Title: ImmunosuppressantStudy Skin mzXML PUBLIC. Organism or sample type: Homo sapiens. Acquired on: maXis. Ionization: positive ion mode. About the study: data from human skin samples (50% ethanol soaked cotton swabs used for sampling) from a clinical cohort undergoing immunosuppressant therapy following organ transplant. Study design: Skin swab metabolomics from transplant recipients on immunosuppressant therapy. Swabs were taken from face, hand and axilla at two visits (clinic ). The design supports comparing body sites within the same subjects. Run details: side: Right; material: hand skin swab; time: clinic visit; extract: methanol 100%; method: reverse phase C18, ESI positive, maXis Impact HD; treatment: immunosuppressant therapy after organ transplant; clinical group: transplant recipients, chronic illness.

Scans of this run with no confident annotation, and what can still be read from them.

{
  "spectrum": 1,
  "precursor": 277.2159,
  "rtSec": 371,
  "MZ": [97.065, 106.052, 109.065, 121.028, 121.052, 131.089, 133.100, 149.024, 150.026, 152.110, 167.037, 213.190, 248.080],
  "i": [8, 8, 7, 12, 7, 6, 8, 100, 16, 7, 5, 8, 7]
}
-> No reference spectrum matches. No formula scored well. Fragments with one fitting formula: 133.100 C10H13+, 109.065 C7H9O+, 97.065 C6H9O+.

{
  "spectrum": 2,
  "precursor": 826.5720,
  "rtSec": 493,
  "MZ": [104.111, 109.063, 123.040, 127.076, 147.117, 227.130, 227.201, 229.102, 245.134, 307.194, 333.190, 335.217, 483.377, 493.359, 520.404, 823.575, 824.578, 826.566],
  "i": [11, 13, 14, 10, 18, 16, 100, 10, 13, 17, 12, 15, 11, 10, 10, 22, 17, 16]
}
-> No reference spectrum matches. No formula scored well. Fragments with one fitting formula: 147.117 C11H15+, 127.076 C7H11O2+.

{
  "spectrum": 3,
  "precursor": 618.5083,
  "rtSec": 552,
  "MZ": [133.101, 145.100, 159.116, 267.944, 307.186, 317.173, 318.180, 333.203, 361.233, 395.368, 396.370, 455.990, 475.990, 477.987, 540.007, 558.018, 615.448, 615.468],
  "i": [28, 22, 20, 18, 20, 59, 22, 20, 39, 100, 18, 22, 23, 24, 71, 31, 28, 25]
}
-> Ion formula probably C38H68NO5+.

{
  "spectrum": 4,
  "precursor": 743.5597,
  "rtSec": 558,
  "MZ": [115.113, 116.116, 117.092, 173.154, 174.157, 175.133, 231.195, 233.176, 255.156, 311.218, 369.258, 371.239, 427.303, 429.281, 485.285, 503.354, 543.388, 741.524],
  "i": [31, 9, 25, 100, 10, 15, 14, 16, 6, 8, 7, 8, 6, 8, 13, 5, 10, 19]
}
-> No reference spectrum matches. No formula scored well. Fragments with one fitting formula: 173.154 C10H21O2+, 117.092 C6H13O2+.

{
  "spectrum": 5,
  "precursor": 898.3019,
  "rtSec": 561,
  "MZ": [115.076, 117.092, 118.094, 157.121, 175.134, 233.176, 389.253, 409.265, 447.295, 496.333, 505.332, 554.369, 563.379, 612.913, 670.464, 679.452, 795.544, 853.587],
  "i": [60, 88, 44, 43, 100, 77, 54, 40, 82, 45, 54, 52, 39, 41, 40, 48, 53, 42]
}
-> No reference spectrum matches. No formula scored well. Fragments with one fitting formula: 115.076 C6H11O2+.

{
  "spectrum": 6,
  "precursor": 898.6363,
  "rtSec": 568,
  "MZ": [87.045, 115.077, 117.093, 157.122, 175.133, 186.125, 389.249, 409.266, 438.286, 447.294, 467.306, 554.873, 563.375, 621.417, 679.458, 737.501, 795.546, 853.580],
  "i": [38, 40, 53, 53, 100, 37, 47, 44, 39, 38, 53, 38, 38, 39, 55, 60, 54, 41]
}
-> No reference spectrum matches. No formula scored well. Neutral losses: C2H7N to 853.580.
